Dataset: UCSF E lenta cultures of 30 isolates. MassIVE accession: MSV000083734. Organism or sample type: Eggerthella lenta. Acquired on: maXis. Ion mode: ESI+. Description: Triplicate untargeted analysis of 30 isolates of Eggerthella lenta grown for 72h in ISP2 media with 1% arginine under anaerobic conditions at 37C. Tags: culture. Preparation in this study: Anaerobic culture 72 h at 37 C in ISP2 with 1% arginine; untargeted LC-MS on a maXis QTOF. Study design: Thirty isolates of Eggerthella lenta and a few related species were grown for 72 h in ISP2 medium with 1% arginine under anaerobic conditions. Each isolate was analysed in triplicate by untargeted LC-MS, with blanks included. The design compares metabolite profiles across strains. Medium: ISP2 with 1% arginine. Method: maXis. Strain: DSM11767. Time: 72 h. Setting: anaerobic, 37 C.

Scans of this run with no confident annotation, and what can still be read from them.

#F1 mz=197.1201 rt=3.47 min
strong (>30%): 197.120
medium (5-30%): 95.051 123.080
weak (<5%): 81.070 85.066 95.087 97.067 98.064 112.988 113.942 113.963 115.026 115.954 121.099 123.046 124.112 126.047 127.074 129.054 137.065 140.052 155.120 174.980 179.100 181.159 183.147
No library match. No confident formula. Low-mass fragments fit 95.051 C6H7O+, 85.066 C5H9O+.

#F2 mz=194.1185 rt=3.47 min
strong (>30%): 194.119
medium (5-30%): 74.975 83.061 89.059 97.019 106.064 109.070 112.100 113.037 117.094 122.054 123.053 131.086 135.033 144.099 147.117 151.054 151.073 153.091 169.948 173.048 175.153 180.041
Composition C11H16NO2+; not identified further. A better scan would help confirm this.

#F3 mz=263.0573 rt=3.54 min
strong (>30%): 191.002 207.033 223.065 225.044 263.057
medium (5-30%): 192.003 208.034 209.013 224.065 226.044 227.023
Reads as siloxane background ion.
